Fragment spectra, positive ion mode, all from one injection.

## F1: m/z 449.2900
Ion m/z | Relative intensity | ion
60.026 | 6 | 
74.097 | 34 | 
147.118 | 8 | C11H15+
149.096 | 83 | C10H13O+
161.096 | 22 | C11H13O+
175.112 | 53 | C12H15O+
189.128 | 8 | C13H17O+
271.206 | 100 | C19H27O+
343.225 | 10 | 
449.289 | 20 | C26H41O6+ precursor
Interpretation: Ion C26H41O6+, likely [M+H]+ of C26H40O6; structure open. (p = 0.88). Retention 589 s.

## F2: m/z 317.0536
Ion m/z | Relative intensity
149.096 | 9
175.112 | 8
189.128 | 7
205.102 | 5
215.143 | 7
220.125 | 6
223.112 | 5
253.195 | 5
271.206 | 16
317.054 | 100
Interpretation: No annotation. Retention 590 s.

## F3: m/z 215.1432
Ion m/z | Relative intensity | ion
74.097 | 14 | 
131.086 | 7 | C10H11+ (loss of C5H8O)
145.101 | 9 | C11H13+ (loss of C4H6O)
159.117 | 5 | C12H15+ (loss of C3H4O)
171.117 | 5 | C13H15+ (loss of C2H4O)
173.096 | 7 | C12H13O+ (loss of C3H6)
173.133 | 7 | C13H17+ (loss of C2H2O)
197.132 | 6 | C15H17+ (loss of H2O)
200.119 | 4 | 
215.143 | 100 | C15H19O+ precursor
Interpretation: Composition C15H19O+; not identified further. (p = 1.00). Retention 592 s.

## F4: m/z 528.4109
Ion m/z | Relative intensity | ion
57.071 | 25 | C4H9+
71.086 | 27 | C5H11+
73.065 | 9 | C4H9O+
74.097 | 19 | 
85.102 | 24 | C6H13+
89.060 | 100 | C4H9O2+
99.117 | 4 | C7H15+
133.086 | 36 | C6H13O3+
141.164 | 4 | C10H21+
177.112 | 6 | C8H17O4+
Interpretation: [M+NH4]+ of C26H54O9; probably CCCCCCCCCCOCCOCCOCCOCCOCCOCCOCCOCCO or a near isomer. Likely class: Organooxygen compounds. (p = 0.71). Retention 594 s.
Structure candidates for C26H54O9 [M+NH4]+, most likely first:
  CCCCCCCCCCOCCOCCOCCOCCOCCOCCOCCOCCO 71%
  something else 29%

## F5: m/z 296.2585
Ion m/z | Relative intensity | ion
57.071 | 83 | C4H9+
67.055 | 27 | C5H7+
71.086 | 100 | C5H11+
81.070 | 52 | C6H9+
95.086 | 27 | C7H11+
121.102 | 29 | C9H13+
123.117 | 21 | C9H15+
141.127 | 84 | C9H17O+
183.138 | 37 | C11H19O2+
279.232 | 19 | C18H31O2+ (loss of NH3)
Interpretation: Ion C18H34NO2+, likely [M+NH4]+ of C18H30O2; structure open. (p = 0.71). Retention 595 s.

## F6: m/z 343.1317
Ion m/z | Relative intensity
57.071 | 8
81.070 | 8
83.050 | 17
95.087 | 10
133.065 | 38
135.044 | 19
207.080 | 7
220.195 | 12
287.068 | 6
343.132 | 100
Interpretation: Candidate ion formulas, none certain: C18H20ClN4O+ (50% of fragment height). Low-mass fragments fit 133.065 C9H9O+, 83.050 C5H7O+, 81.070 C6H9+. Retention 597 s.

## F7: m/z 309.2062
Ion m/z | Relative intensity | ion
57.071 | 27 | C4H9+
85.029 | 100 | C4H5O2+
87.045 | 18 | C4H7O2+
115.039 | 99 | C5H7O3+
133.102 | 12 | C10H13+
165.055 | 14 | C9H9O3+
175.112 | 27 | C12H15O+
193.122 | 17 | C12H17O2+
221.117 | 75 | C13H17O3+ (loss of C5H12O)
253.144 | 12 | C14H21O4+ (loss of C4H8)
Interpretation: Ion C18H29O4+, likely [M+H]+ of C18H28O4; structure open. (p = 0.82). Retention 598 s.

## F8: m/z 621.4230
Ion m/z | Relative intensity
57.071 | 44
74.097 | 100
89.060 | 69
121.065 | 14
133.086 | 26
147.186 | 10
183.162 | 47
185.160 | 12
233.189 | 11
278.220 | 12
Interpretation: Low-mass fragments fit 133.086 C6H13O3+, 121.065 C8H9O+, 89.060 C4H9O2+, 74.097 C4H12N+. Often a marker: 133.086 (polyethylene glycol unit), 89.060 (polyethylene glycol unit); isomers are possible. Retention 598 s.

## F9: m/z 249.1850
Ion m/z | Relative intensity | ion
57.071 | 29 | C4H9+ (*C(C)(C)C)
93.070 | 3 | 
95.086 | 4 | C7H11+
107.086 | 4 | C8H11+
109.101 | 3 | 
121.102 | 4 | C9H13+
137.060 | 13 | C8H9O2+
161.096 | 5 | C11H13O+ (loss of C5H12O)
193.123 | 86 | C12H17O2+ (*c1cc(C(C)=O)cc(C(C)(C)C)c1O)
249.185 | 100 | C16H25O2+ precursor
Interpretation: Likely 3',5'-Bis(tert-butyl)-4'-hydroxyacetophenone, CC(=O)c1cc(C(C)(C)C)c(O)c(C(C)(C)C)c1 (C16H24O2, [M+H]+). (p = 0.74). Retention 599 s.
Structure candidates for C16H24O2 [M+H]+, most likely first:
  3',5'-Bis(tert-butyl)-4'-hydroxyacetophenone, CC(=O)c1cc(C(C)(C)C)c(O)c(C(C)(C)C)c1 74%
  1-(3,5-ditert-butyl-2-hydroxyphenyl)ethanone, CC(=O)c1cc(C(C)(C)C)cc(C(C)(C)C)c1O 3%
  7-tert-butyl-2,2,8-trimethyl-3,4-dihydrochromen-6-ol, Cc1c2c(cc(O)c1C(C)(C)C)CCC(C)(C)O2 3%
  something else 20%

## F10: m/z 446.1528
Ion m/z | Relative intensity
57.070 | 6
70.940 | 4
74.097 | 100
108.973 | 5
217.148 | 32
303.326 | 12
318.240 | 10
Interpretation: Low-mass fragments fit 74.097 C4H12N+, 57.070 C4H9+. Retention 600 s.

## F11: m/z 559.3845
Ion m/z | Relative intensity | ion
57.071 | 69 | C4H9+
87.045 | 13 | C4H7O2+
89.060 | 100 | C4H9O2+
121.065 | 33 | C8H9O+
133.086 | 35 | C6H13O3+
147.081 | 14 | C10H11O+
165.091 | 16 | C10H13O2+
216.868 | 9 | 
233.190 | 26 | C16H25O+
277.216 | 21 | 
Interpretation: Tentatively Anapoe-X-114, CC(C)(C)CC(C)(C)c1ccc(OCCOCCOCCOCCOCCOCCOCCOCCO)cc1 (C30H54O9, [M+H]+). (p = 0.70). Retention 600 s.
Structure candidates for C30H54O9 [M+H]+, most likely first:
  Anapoe-X-114, CC(C)(C)CC(C)(C)c1ccc(OCCOCCOCCOCCOCCOCCOCCOCCO)cc1 70%
  something else 30%

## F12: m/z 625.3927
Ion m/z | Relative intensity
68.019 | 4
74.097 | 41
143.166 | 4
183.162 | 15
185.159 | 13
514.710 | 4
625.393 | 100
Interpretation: Composition C32H58NaO10+; not identified further. Another ion of the same compound would help confirm this. Retention 600 s.

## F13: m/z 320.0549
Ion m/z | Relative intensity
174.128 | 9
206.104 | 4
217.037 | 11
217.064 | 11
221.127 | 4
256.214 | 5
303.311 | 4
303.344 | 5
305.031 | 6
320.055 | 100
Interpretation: No confident match or formula. Retention 600 s.

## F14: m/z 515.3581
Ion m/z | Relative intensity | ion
57.071 | 69 | C4H9+ (*C(C)(C)C)
87.045 | 8 | C4H7O2+
89.060 | 100 | 
93.070 | 8 | C7H9+
121.065 | 48 | C8H9O+
133.086 | 37 | 
147.080 | 13 | C10H11O+
165.091 | 20 | C10H13O2+
233.190 | 27 | C16H25O+ (*CCOc1ccc(C(C)(C)CC(C)(C)C)cc1)
277.216 | 17 | C18H29O2+ (*CCOCCOc1ccc(C(C)(C)CC(C)(C)C)cc1)
Interpretation: Likely CC(C)(C)CC(C)(C)c1ccc(OCCOCCOCCOCCOCCOCCOCCO)cc1 (C28H50O8, [M+H]+). Likely class: Benzene and substituted derivatives. (p = 0.72). Retention 601 s.
Structure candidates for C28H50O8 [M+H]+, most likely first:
  CC(C)(C)CC(C)(C)c1ccc(OCCOCCOCCOCCOCCOCCOCCO)cc1 72%
  something else 28%

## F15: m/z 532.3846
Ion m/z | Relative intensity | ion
57.071 | 61 | C4H9+ (*C(C)(C)C)
74.097 | 12 | 
89.060 | 100 | 
121.065 | 41 | C8H9O+
133.086 | 51 | 
147.080 | 12 | C10H11O+
165.091 | 24 | C10H13O2+
217.024 | 15 | 
233.190 | 24 | C16H25O+ (*CCOc1ccc(C(C)(C)CC(C)(C)C)cc1)
277.216 | 33 | 
Interpretation: Likely CC(C)(C)CC(C)(C)c1ccc(OCCOCCOCCOCCOCCOCCOCCO)cc1 (C28H50O8, [M+NH4]+). Likely class: Benzene and substituted derivatives. (p = 0.77). Retention 602 s.
Structure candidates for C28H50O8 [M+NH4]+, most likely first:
  CC(C)(C)CC(C)(C)c1ccc(OCCOCCOCCOCCOCCOCCOCCO)cc1 77%
  something else 23%

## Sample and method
Source given for the study: environmental samples
MS platform: Q Exactive HF
Preparation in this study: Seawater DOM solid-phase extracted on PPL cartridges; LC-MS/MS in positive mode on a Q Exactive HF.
Run details: extract: PPL solid-phase extraction; setting: incubation experiment E2; material: seawater dissolved organic matter; method: LC-MS/MS positive mode, Q Exactive HF
Project: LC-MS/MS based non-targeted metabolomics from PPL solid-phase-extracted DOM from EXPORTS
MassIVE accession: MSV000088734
